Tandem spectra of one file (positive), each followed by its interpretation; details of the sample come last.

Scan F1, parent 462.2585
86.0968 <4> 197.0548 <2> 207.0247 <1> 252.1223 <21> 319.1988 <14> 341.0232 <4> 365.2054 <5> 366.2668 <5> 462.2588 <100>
C22H37N3NaO6+; most likely C22H37N3O6 as [M+Na]+. No structure assigned. This ion alone may not settle the call. Observed at 1001 s.
Assigned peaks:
- 86.0968 = C5H12N+
- 319.1988 = C16H28N2NaO3+ (C6H9NO3 lost)
- 365.2054 = C17H30N2NaO5+ (C5H7NO lost)
- 366.2668 = C21H36NO4+ (CHN2NaO2 lost)
- 462.2588 = precursor

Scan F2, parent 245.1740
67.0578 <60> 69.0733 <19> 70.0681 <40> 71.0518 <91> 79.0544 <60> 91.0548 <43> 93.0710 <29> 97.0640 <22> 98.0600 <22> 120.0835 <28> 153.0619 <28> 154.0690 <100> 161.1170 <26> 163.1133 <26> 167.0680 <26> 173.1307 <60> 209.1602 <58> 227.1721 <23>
C13H25O4+; most likely C13H24O4 as [M+H]+. No structure assigned. Much of the strong signal is not assigned to this ion. Observed at 1002 s.

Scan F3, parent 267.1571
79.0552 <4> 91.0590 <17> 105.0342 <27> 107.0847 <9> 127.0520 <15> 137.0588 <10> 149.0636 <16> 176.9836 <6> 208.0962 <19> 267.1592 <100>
Best ion formula, uncertain: C13H24NaO4+. This ion alone may not settle the call. Observed at 1002 s.

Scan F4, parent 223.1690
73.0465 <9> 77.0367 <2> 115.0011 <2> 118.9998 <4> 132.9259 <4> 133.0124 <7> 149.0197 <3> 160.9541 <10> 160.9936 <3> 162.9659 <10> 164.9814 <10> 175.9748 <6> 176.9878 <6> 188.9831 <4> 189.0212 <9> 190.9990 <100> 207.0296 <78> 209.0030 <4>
Best ion formula, uncertain: C14H23O2+. The call may need more than this one scan. Much of the strong signal is not assigned to this ion. Observed at 1003 s.

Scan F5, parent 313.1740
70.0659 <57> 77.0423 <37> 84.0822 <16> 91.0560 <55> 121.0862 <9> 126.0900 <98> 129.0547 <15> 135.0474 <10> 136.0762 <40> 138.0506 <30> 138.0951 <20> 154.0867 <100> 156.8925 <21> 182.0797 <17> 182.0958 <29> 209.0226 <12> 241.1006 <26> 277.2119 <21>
Fragments with one fitting formula: 121.0862 C5H13O3+, 70.0659 C4H8N+. No confident formula. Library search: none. Observed at 1005 s.

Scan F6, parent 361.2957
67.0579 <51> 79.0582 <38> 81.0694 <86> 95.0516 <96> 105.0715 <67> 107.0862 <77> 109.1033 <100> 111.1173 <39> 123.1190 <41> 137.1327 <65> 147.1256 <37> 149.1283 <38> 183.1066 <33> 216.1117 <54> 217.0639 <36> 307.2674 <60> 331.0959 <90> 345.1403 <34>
Fragments with one fitting formula: 149.1283 C6H17N2O2+, 147.1256 C5H15N4O+, 137.1327 C10H17+, 111.1173 C8H15+, 107.0862 C8H11+. No confident formula. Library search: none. Observed at 1005 s.

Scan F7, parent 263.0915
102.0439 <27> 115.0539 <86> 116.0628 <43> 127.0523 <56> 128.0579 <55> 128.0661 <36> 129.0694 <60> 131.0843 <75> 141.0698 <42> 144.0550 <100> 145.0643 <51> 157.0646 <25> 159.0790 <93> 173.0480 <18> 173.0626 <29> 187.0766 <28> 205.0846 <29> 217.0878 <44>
Ion formula C14H15O5+; adduct and structure open. A better scan would help confirm this. Observed at 1007 s.

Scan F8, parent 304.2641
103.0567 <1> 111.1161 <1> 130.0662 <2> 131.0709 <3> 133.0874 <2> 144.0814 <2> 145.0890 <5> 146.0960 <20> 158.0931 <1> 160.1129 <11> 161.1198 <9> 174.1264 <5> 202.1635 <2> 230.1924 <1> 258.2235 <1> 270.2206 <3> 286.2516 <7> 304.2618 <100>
Candidate ion formulas, none certain: C20H34NO+ (score 0.93, explains 60%). Top candidate: [M+H]+ of C20H33NO. Assuming C20H34NO+: assigned ions: 270.2206 C19H28N+, 258.2235 C18H28N+, 230.1924 C16H24N+, 160.1129 C11H14N+, 146.0960 C10H12N+, 144.0814 C10H10N+, 130.0662 C9H8N+, 111.1161 C8H15+. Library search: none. Observed at 1007 s.

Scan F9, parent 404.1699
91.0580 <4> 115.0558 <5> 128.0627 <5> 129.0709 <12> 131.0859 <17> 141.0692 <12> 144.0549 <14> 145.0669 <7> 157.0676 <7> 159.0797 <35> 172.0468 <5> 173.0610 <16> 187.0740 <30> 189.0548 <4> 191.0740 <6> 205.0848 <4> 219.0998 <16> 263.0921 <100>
Fragments with one fitting formula: 131.0859 C10H11+, 129.0709 C10H9+. No confident formula. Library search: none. Observed at 1007 s.

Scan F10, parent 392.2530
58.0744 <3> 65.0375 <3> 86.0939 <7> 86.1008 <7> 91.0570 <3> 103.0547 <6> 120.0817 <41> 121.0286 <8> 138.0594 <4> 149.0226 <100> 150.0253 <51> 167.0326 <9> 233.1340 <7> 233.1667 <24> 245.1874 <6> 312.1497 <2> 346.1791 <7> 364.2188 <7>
Fragments with one fitting formula: 120.0817 C8H10N+, 103.0547 C8H7+. No confident formula. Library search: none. Observed at 1008 s.

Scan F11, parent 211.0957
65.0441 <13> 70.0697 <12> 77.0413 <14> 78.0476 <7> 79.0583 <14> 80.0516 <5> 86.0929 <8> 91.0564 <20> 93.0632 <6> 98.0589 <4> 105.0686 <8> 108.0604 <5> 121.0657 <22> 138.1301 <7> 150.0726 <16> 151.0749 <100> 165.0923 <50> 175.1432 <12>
Best ion formula, uncertain: C11H15O4+. The call may need more than this one scan. Observed at 1010 s.
Assigned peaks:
- 121.0657 = C8H9O+ (C3H6O3 lost)
- 151.0749 = C9H11O2+ (C2H4O2 lost)
- 165.0923 = C10H13O2+ (CH2O2 lost)
Chance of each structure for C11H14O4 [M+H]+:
- 3-(3,5-dimethoxyphenyl)propanoic acid, COc1cc(CCC(=O)O)cc(OC)c1, p=0.14
- COc1ccc(CCC(=O)O)cc1OC, p=0.04
- something else, p=0.82

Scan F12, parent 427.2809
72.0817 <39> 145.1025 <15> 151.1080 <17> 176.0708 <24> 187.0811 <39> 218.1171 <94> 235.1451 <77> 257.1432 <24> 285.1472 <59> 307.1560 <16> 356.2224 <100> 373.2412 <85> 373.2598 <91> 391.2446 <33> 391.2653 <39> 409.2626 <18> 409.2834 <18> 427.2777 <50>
Fragments with one fitting formula: 151.1080 C5H15N2O3+, 145.1025 C11H13+, 72.0817 C4H10N+. Candidate ion formulas, none certain: C22H39N2O6+ (score 0.11, explains 63%). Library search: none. Observed at 1010 s.

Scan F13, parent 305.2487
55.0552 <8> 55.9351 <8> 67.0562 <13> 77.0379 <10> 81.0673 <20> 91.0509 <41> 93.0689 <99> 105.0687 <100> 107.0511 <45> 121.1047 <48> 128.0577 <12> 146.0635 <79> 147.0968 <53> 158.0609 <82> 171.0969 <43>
Best ion formula, uncertain: C20H33O2+. A better scan would help confirm this. Observed at 1011 s.

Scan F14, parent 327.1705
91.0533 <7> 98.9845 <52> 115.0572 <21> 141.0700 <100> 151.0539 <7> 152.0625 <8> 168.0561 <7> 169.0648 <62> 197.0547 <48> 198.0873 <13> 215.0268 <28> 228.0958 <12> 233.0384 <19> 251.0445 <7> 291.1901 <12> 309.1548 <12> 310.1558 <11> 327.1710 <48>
Fragments with one fitting formula: 141.0700 C11H9+. Candidate ion formulas, none certain: C17H28O4P+ (score 0.12, explains 42%). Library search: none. Observed at 1011 s.

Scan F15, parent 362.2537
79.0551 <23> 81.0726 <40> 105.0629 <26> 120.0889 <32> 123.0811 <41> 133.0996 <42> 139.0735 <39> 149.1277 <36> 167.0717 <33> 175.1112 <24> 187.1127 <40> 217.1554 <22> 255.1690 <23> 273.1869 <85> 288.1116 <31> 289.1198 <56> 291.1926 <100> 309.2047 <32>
Best ion formula, uncertain: C18H36NO6+. The call may need more than this one scan. Observed at 1011 s.

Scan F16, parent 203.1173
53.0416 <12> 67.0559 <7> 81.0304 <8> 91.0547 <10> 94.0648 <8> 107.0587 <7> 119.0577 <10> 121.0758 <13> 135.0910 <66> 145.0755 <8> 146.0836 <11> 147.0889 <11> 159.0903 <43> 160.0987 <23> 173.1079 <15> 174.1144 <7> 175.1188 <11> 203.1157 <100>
Neutral losses: CH2O to 173.1079. Fragments with one fitting formula: 121.0758 C7H9N2+, 94.0648 C6H8N+, 91.0547 C7H7+. No confident formula. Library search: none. Observed at 1012 s.

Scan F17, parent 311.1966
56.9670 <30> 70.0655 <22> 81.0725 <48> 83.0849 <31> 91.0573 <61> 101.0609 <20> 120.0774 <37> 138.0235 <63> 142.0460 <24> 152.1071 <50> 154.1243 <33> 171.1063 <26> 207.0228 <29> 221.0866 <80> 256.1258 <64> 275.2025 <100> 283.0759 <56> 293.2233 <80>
Fragments with one fitting formula: 101.0609 C5H9O2+, 83.0849 C6H11+, 70.0655 C4H8N+. No confident formula. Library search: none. Observed at 1012 s.

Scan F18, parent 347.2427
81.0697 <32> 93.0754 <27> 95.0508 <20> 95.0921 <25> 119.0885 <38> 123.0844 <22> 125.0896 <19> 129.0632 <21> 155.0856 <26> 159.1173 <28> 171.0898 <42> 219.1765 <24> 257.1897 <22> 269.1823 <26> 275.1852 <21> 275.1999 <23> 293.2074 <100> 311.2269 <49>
Best ion formula, uncertain: C18H35O6+. Much of the strong signal is not assigned to this ion. Observed at 1012 s.

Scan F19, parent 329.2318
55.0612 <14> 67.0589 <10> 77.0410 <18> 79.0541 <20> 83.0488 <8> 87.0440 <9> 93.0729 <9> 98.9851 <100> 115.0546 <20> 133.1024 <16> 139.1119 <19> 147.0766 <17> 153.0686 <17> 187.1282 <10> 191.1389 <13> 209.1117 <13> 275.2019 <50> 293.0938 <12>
Best ion formula, uncertain: C18H33O5+. Much of the strong signal is not assigned to this ion. Observed at 1013 s.

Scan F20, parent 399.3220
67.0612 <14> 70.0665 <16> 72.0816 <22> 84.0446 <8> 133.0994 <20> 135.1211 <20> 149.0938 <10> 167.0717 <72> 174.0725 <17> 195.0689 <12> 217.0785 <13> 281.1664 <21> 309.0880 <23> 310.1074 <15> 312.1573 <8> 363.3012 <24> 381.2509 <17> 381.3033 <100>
Neutral losses: 2 H2O to 363.3012. Fragments with one fitting formula: 84.0446 C4H6NO+, 72.0816 C4H10N+, 70.0665 C4H8N+. No confident formula. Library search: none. Observed at 1013 s.

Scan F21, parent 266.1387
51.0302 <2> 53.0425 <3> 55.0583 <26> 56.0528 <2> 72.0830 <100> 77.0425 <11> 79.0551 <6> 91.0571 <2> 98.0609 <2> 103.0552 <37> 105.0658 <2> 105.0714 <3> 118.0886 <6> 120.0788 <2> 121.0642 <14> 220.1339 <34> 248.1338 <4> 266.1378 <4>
Best ion formula, uncertain: C14H20NO4+. The call may need more than this one scan. Much of the strong signal is not assigned to this ion. Observed at 1014 s.

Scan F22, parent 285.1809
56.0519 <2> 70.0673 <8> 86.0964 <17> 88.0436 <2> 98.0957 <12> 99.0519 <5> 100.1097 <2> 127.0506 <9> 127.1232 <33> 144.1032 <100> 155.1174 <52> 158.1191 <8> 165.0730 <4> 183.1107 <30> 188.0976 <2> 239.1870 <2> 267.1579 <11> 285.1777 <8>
C14H25N2O4+; most likely C14H24N2O4 as [M+H]+. No structure assigned. Likely class: Carboxylic acids and derivatives. Observed at 1014 s.
Assigned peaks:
- 86.0964 = C5H12N+ (C9H13NO4 lost)
- 98.0957 = C6H12N+ (C8H13NO4 lost)
- 127.0506 = C5H7N2O2+ (C9H18O2 lost)
- 127.1232 = C7H15N2+ (C7H10O4 lost)
- 144.1032 = C7H14NO2+ (C7H11NO2 lost)
- 155.1174 = C8H15N2O+ (C6H10O3 lost)
- 158.1191 = C8H16NO2+ (C6H9NO2 lost)

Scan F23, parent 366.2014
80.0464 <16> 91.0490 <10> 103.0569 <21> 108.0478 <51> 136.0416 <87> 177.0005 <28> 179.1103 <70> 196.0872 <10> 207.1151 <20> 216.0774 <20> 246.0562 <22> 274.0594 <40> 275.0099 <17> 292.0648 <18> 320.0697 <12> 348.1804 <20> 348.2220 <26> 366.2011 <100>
Best ion formula, uncertain: C18H28N3O5+. A better scan would help confirm this. Much of the strong signal is not assigned to this ion. Observed at 1014 s.

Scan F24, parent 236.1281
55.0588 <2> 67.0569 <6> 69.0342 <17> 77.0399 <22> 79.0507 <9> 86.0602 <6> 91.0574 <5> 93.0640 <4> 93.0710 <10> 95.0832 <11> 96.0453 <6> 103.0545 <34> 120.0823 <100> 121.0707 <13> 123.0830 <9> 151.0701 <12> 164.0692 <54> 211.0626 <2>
Ion formula C13H18NO3+; adduct and structure open. Much of the strong signal is not assigned to this ion. Observed at 1015 s.

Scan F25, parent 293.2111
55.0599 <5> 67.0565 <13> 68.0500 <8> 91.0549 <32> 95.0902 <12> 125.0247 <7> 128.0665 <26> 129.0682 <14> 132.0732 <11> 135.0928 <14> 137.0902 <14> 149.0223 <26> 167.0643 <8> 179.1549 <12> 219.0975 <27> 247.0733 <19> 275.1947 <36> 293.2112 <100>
Fragments with one fitting formula: 125.0247 C6H5O3+, 91.0549 C7H7+, 68.0500 C4H6N+. No confident formula. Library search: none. Observed at 1015 s.

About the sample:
Source given for the study: vinegar
Instrument: Agilent 5977B,  TripleTOF5600
Material: commercial vinegar
Study: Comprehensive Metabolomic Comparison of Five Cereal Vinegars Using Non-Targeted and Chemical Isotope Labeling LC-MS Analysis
